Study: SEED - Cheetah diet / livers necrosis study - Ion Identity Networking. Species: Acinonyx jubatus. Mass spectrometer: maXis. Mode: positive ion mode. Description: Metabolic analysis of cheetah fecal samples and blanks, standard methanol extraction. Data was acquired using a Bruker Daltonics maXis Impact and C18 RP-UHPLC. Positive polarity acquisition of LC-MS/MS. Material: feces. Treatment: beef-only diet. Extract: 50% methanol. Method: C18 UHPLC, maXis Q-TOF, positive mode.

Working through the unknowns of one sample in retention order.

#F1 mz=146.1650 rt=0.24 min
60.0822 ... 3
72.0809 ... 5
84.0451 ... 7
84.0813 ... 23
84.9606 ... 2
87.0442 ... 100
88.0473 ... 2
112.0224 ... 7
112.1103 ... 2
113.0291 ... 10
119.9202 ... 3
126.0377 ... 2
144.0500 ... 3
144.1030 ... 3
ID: Ion formula C7H20N3+; adduct and structure open. This scan alone may not settle the call. Some main peaks are unassigned, so the spectrum may be mixed.

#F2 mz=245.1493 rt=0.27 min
70.0654 ... 21 <C4H8N+ loss of C7H13NO4>
72.0810 ... 5 <C4H10N+ loss of C7H11NO4>
84.0800 ... 6 <C5H10N+ loss of C6H11NO4>
100.0752 ... 17 <C5H10NO+ loss of C6H11NO3>
101.0609 ... 3
110.0710 ... 4
114.0544 ... 17 <C5H8NO2+ loss of C6H13NO2>
116.0696 ... 11 <C5H10NO2+ loss of C6H11NO2>
118.0863 ... 6 <C5H12NO2+ loss of C6H9NO2>
130.0854 ... 4 <C6H12NO2+ loss of C5H9NO2>
132.1007 ... 9
140.0714 ... 16 <C7H10NO2+ loss of C4H11NO2>
158.0822 ... 10
245.1492 ... 100 <C11H21N2O4+ (precursor)>
ID: Likely formula C11H21N2O4 ([M]+, ion C11H21N2O4+). Likely class: Carboxylic acids and derivatives. Confidence 0.86.
Structure candidates for C11H21N2O4 [M]+, most likely first: C[N+](C)(C)C(CO)C(=O)N1CCCC1C(=O)O (in silico): 18%; none of these: 82%

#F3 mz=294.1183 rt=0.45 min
96.0436 ... 14 <C5H6NO+ loss of C6H14O7>
98.0614 ... 8
126.0540 ... 29 <C6H8NO2+ loss of C5H12O6>
138.0542 ... 100 <C7H8NO2+ loss of C4H12O6>
139.0567 ... 10
144.0648 ... 35 <C6H10NO3+ loss of C5H10O5>
161.0663 ... 11
164.1070 ... 13 <C10H14NO+ loss of CH6O7>
210.1120 ... 24
212.1297 ... 9
230.1385 ... 54
231.1375 ... 10
258.1342 ... 22
276.1439 ... 12
ID: Likely N-Acetylmuramic Acid, CC(=O)NC1C(O)OC(CO)C(O)C1OC(C)C(=O)O or a close isomer (C11H19NO8, [M+H]+). Likely class: Organooxygen compounds. Confidence 0.71.
Structure candidates for C11H19NO8 [M+H]+, most likely first: N-Acetylmuramic acid, CC(=O)NC(C=O)C(OC(C)C(=O)O)C(O)C(O)CO: 60%; none of these: 40%

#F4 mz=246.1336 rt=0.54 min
68.0485 ... 12 <C4H6N+ loss of C7H14O5>
84.0808 ... 9 <C5H10N+ loss of C6H10O5>
86.0601 ... 31 <C4H8NO+ loss of C7H12O4>
86.0964 ... 25 <C5H12N+ loss of C6H8O5>
110.0704 ... 25
116.0714 ... 7 <C5H10NO2+ loss of C6H10O3>
120.0798 ... 10 <C8H10N+ loss of C3H10O5>
129.1024 ... 15
130.0886 ... 10
131.0569 ... 19
132.0656 ... 100 <C5H10NO3+ loss of C6H10O2>
133.0672 ... 15
182.1177 ... 9 <C10H16NO2+ loss of CH2O2 + H2O>
200.1275 ... 26 <C10H18NO3+ loss of CH2O2>
ID: Likely formula C11H19NO5 ([M+H]+, ion C11H20NO5+). Likely class: Carboxylic acids and derivatives. Confidence 0.86.
Structure candidates for C11H19NO5 [M+H]+, most likely first: CC(C)CC(C(=O)O)N1CC(O)CC1C(=O)O: 30%; CCC(C)C(C(=O)O)N1CC(O)CC1C(=O)O (in silico): 6%; none of these: 64%

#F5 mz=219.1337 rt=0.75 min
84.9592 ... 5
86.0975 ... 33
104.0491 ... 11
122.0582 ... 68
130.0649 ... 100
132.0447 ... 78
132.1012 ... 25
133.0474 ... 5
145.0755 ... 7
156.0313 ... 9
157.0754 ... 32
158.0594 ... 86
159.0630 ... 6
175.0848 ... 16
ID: [M+H]+ of C9H18N2O4; a weak lead is Serylleucine, CC(C)CC(NC(=O)C(N)CO)C(=O)O or something close to it.

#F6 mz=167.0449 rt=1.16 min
66.0332 ... 9 <C4H4N+ loss of C3H3NO3>
84.9447 ... 9
84.9598 ... 47
94.0286 ... 62 <C5H4NO+ loss of C2H3NO2>
102.9699 ... 5
104.0132 ... 38
105.0169 ... 6
120.0818 ... 16
121.0410 ... 16
122.0234 ... 100 <C6H4NO2+ loss of CH3NO>
140.0347 ... 56 <C6H6NO3+ loss of HCN>
150.0186 ... 5 <C7H4NO3+ loss of NH3>
ID: [M+H]+ of C7H6N2O3, probably 6-carbamoylpyridine-2-carboxylic acid, NC(=O)c1cccc(C(=O)O)n1. Likely class: Pyridines and derivatives. Confidence 0.76.
Structure candidates for C7H6N2O3 [M+H]+, most likely first: 6-carbamoylpyridine-2-carboxylic acid, NC(=O)c1cccc(C(=O)O)n1: 76%; none of these: 24%

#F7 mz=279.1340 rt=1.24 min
70.0655 ... 8 <C4H8N+>
91.0545 ... 25 <C7H7+ loss of C7H12N2O4>
103.0537 ... 6 <C8H7+ loss of C6H12N2O4>
116.0706 ... 28 <C5H10NO2+ loss of C9H9NO2>
119.0493 ... 15 <C8H7O+ loss of C6H12N2O3>
120.0798 ... 16 <C8H10N+ loss of C6H9NO4>
132.0645 ... 5 <C5H10NO3+ loss of C9H9NO>
136.0755 ... 100 <C8H10NO+ loss of C6H9NO3>
137.0776 ... 8
157.0645 ... 5 <C11H9O+ loss of C3H10N2O3>
172.0765 ... 8 <C11H10NO+ loss of C3H9NO3>
175.0859 ... 19 <C10H11N2O+ loss of C4H8O3>
182.0607 ... 11 <C12H8NO+ loss of C2H11NO3>
200.0698 ... 27 <C12H10NO2+ loss of C2H9NO2>
ID: Likely tyrosyl-proline, NC(Cc1ccc(O)cc1)C(=O)N1CCCC1C(=O)O or a close isomer (C14H18N2O4, [M+H]+). Likely class: Carboxylic acids and derivatives. Confidence 0.88.
Structure candidates for C14H18N2O4 [M+H]+, most likely first: tyrosyl-proline, NC(Cc1ccc(O)cc1)C(=O)N1CCCC1C(=O)O: 88%; none of these: 12%

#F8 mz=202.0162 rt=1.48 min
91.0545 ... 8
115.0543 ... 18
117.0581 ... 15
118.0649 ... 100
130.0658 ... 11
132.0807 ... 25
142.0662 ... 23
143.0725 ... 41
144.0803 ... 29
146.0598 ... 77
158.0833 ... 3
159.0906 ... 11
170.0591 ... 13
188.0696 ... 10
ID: No confident formula. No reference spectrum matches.

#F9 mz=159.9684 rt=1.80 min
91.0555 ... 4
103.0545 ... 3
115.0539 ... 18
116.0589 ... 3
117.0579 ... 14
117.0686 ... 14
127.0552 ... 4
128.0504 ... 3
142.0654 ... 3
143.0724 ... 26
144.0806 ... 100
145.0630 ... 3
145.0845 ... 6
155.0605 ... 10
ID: No confident formula. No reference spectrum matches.

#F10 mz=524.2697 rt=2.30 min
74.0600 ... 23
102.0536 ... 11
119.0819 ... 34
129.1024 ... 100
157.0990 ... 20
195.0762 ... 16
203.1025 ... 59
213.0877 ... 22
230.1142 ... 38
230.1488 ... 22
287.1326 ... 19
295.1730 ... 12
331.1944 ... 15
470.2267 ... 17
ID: Small ions: 129.1024 C6H13N2O+, 119.0819 C4H11N2O2+, 74.0600 C3H8NO+. No confident formula. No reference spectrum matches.

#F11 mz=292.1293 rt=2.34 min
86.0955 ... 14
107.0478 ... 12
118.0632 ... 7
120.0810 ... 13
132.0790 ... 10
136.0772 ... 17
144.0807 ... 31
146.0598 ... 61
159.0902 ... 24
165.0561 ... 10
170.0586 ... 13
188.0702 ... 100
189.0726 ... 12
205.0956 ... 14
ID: Small ions: 144.0807 C10H10N+, 120.0810 C8H10N+. Ranked ion formulas (unconfirmed): C14H18N3O4+ (score 0.29, explains 49%). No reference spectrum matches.

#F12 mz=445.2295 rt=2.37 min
70.0662 ... 18
118.0871 ... 8 <C5H12NO2+>
127.0501 ... 17 <C5H7N2O2+>
173.0566 ... 14
185.0921 ... 10 <C8H13N2O3+>
189.0858 ... 16 <C7H13N2O4+>
211.0713 ... 12 <C9H11N2O4+>
213.0880 ... 12
215.1389 ... 100 <C10H19N2O3+>
216.1436 ... 21
231.0992 ... 10
253.1178 ... 9 <C12H17N2O4+ loss of C7H16N2O4>
295.1290 ... 11 <C14H19N2O5+ loss of C5H14N2O3>
330.1659 ... 8 <C14H24N3O6+ loss of C5H9NO2>
ID: Likely formula C19H32N4O8 ([M+H]+, ion C19H33N4O8+). Confidence 0.74.

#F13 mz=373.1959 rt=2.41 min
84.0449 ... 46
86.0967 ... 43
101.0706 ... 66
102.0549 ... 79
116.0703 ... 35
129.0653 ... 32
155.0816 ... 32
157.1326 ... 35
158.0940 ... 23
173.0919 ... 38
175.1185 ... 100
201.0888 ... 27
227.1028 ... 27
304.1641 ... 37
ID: Small ions: 173.0919 C7H13N2O3+, 155.0816 C7H11N2O2+, 129.0653 C5H9N2O2+, 116.0703 C5H10NO2+, 102.0549 C4H8NO2+, 101.0706 C4H9N2O+, 86.0967 C5H12N+, 84.0449 C4H6NO+. No confident formula. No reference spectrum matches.

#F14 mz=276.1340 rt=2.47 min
110.0729 ... 4
118.0656 ... 4 <C8H8N+ loss of C6H10N2O3>
130.0653 ... 19 <C9H8N+ loss of C5H10N2O3>
132.0800 ... 10 <C9H10N+ loss of C5H8N2O3>
144.0807 ... 10 <C10H10N+ loss of C4H8N2O3>
145.0153 ... 4
146.0600 ... 40 <C9H8NO+ loss of C5H10N2O2>
147.0620 ... 4
158.9273 ... 4
159.0918 ... 11 <C10H11N2+ loss of C4H7NO3>
170.0604 ... 6 <C11H8NO+ loss of C3H10N2O2>
188.0700 ... 100 <C11H10NO2+ loss of C3H8N2O>
189.0724 ... 16
205.0974 ... 4 <C11H13N2O2+ loss of C3H5NO>
ID: Likely Alanyl-tryptophan, CC(N)C(=O)NC(Cc1c[nH]c2ccccc12)C(=O)O or a close isomer (C14H17N3O3, [M+H]+). Likely class: Carboxylic acids and derivatives. Confidence 0.71.
Structure candidates for C14H17N3O3 [M+H]+, most likely first: Alanyl-tryptophan, CC(N)C(=O)NC(Cc1c[nH]c2ccccc12)C(=O)O: 71%; none of these: 29%

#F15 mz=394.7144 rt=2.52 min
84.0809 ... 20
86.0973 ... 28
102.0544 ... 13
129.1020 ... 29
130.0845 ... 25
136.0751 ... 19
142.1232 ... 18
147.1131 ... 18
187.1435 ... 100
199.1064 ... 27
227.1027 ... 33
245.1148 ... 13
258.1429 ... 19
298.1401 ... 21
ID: Small ions: 147.1131 C6H15N2O2+, 142.1232 C8H16NO+, 129.1020 C6H13N2O+, 102.0544 C4H8NO2+, 84.0809 C5H10N+. No confident formula. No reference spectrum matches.

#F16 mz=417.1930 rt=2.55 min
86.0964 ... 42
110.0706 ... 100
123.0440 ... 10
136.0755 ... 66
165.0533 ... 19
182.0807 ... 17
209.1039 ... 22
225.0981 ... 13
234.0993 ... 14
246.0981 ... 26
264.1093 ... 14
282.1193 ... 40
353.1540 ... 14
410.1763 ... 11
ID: Small ions: 136.0755 C8H10NO+, 123.0440 C7H7O2+, 110.0706 C5H8N3+, 86.0964 C5H12N+. No confident formula. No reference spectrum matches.

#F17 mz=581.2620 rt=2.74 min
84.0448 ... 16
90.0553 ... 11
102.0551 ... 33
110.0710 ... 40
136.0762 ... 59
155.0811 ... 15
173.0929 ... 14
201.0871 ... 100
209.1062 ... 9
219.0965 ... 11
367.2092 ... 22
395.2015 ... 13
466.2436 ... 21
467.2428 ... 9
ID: Small ions: 136.0762 C8H10NO+, 110.0710 C5H8N3+, 102.0551 C4H8NO2+, 90.0553 C3H8NO2+, 84.0448 C4H6NO+. No confident formula. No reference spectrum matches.

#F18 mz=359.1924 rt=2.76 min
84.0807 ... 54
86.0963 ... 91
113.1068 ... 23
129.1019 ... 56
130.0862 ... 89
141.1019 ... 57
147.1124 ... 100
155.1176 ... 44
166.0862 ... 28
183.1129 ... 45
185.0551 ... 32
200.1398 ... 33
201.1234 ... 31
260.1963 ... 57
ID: Ranked ion formulas (unconfirmed): C15H27N4O6+ (score 0.50, explains 97%). If right, neutral C15H26N4O6, [M+H]+. Assuming C15H27N4O6+: fragment formulas: 260.1963 C12H26N3O3+, 201.1234 C9H17N2O3+, 200.1398 C9H18N3O2+, 185.0551 C7H9N2O4+, 183.1129 C9H15N2O2+, 166.0862 C9H12NO2+, 155.1176 C8H15N2O+, 147.1124 C6H15N2O2+, 141.1019 C7H13N2O+, 130.0862 C6H12NO2+, 129.1019 C6H13N2O+, 113.1068 C6H13N2+, 86.0963 C5H12N+, 84.0807 C5H10N+. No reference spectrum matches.

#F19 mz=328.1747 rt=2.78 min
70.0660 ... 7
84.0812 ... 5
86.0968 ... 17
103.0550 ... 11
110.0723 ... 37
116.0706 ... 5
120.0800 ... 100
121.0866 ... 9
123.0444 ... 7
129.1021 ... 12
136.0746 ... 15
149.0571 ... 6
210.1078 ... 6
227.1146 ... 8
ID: Small ions: 129.1021 C6H13N2O+, 123.0444 C7H7O2+, 120.0800 C8H10N+, 116.0706 C5H10NO2+, 86.0968 C5H12N+, 84.0812 C5H10N+. No confident formula. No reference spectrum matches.

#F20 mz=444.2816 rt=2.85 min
72.0817 ... 49
110.0710 ... 100 <C5H8N3+>
120.0803 ... 19 <C8H10N+>
129.0658 ... 28 <C5H9N2O2+>
129.1015 ... 30 <C6H13N2O+>
147.1116 ... 20
171.1142 ... 22
171.1488 ... 97 <C9H19N2O+>
172.1508 ... 24
175.1071 ... 80 <C7H15N2O3+>
199.1425 ... 60
246.1431 ... 20
257.1382 ... 23 <C13H21O5+ loss of C7H17N5O>
270.1788 ... 20
ID: Likely formula C20H37N5O6 ([M+H]+, ion C20H38N5O6+). Confidence 0.86.
Structure candidates for C20H37N5O6 [M+H]+, most likely first: CC(NC(=O)C(NC(=O)C(N)C(C)C)C(C)C)C(=O)NCC(=O)NC(C(=O)O)C(C)C (in silico): 19%; none of these: 81%

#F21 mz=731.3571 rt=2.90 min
187.0708 ... 30 <C7H11N2O4+>
201.0873 ... 27
201.1230 ... 47 <C9H17N2O3+>
244.0925 ... 100 <C9H14N3O5+>
258.1085 ... 26
315.1303 ... 79
325.1518 ... 36 <C15H17N8O+>
428.2104 ... 33
454.1954 ... 53
472.2040 ... 43
525.2283 ... 35
543.2405 ... 68 <C22H35N6O10+ loss of C8H16N2O3>
656.3249 ... 55 <C28H46N7O11+ loss of C2H5NO2>
731.3561 ... 56 <C30H51N8O13+ (precursor)>
ID: Likely formula C30H50N8O13 ([M+H]+, ion C30H51N8O13+). Likely class: Polypeptides. Confidence 0.88.

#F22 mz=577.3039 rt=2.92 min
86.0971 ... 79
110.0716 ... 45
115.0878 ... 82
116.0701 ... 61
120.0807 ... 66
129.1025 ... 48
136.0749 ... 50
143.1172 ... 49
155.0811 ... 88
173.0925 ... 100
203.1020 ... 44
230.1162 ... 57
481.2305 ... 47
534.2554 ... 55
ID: Small ions: 155.0811 C7H11N2O2+, 129.1025 C6H13N2O+, 120.0807 C8H10N+, 116.0701 C5H10NO2+. No confident formula. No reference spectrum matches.

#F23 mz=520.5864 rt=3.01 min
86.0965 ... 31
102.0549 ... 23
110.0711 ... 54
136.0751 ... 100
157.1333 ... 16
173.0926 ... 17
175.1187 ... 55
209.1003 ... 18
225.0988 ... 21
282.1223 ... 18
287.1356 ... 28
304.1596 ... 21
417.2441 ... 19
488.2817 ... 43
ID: Small ions: 157.1333 C8H17N2O+, 110.0711 C5H8N3+, 102.0549 C4H8NO2+, 86.0965 C5H12N+. No confident formula. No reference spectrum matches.

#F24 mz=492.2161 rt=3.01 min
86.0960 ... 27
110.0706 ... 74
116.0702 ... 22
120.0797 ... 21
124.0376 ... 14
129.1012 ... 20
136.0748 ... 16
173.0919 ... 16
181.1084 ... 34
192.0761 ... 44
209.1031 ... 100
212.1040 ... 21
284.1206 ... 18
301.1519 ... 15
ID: Small ions: 173.0919 C7H13N2O3+, 116.0702 C5H10NO2+, 110.0706 C5H8N3+, 86.0960 C5H12N+. No confident formula. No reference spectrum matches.

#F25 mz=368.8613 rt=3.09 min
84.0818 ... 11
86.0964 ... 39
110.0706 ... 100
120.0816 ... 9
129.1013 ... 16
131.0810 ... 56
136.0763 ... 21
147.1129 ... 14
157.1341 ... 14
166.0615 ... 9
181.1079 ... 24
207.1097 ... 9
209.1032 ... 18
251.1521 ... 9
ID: Small ions: 147.1129 C6H15N2O2+, 131.0810 C5H11N2O2+, 110.0706 C5H8N3+, 86.0964 C5H12N+. No confident formula. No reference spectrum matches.

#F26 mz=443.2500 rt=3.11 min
70.0656 ... 15 <C4H8N+>
84.0817 ... 17 <C5H10N+>
86.0962 ... 24 <C5H12N+>
120.0798 ... 100 <C8H10N+>
129.1012 ... 21 <C6H13N2O+>
145.0971 ... 15 <C6H13N2O2+>
173.0921 ... 25 <C7H13N2O3+>
177.1014 ... 67 <C10H13N2O+>
197.1275 ... 16 <C10H17N2O2+>
215.1381 ... 22 <C10H19N2O3+>
229.1558 ... 20
258.1455 ... 24 <C11H20N3O4+ loss of C9H15NO3>
276.1567 ... 17
387.1876 ... 15 <C16H27N4O7+ loss of C4H8>
ID: Likely formula C20H34N4O7 ([M+H]+, ion C20H35N4O7+). This scan alone may not settle the call. Confidence 0.84.
Structure candidates for C20H34N4O7 [M+H]+, most likely first: CCC(C)C(NC(=O)C1CCCN1C(=O)C(CC(=O)O)NC(=O)C(N)C(C)C)C(=O)O (in silico): 5%; CC(C)CC(NC(=O)C1CCCN1C(=O)C(CC(=O)O)NC(=O)C(N)C(C)C)C(=O)O (in silico): 5%; none of these: 90%

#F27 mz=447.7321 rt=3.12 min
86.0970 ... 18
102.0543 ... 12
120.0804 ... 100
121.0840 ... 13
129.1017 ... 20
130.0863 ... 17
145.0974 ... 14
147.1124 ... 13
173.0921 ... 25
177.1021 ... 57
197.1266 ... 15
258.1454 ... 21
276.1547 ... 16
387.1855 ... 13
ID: Small ions: 173.0921 C7H13N2O3+, 147.1124 C6H15N2O2+, 145.0974 C6H13N2O2+, 130.0863 C6H12NO2+, 120.0804 C8H10N+, 102.0543 C4H8NO2+, 86.0970 C5H12N+. No confident formula. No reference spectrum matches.

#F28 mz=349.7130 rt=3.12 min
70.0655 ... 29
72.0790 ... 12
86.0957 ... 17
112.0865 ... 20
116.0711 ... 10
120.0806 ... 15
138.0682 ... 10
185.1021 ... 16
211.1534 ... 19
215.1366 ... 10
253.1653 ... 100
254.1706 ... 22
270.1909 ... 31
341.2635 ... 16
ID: Small ions: 120.0806 C8H10N+, 116.0711 C5H10NO2+, 112.0865 C5H10N3+, 86.0957 C5H12N+, 70.0655 C4H8N+. No confident formula. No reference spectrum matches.

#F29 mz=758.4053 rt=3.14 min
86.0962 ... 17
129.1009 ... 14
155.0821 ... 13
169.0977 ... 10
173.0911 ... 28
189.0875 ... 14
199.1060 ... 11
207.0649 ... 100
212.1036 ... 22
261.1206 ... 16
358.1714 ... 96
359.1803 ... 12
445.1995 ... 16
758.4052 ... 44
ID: Small ions: 86.0962 C5H12N+. No confident formula. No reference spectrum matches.
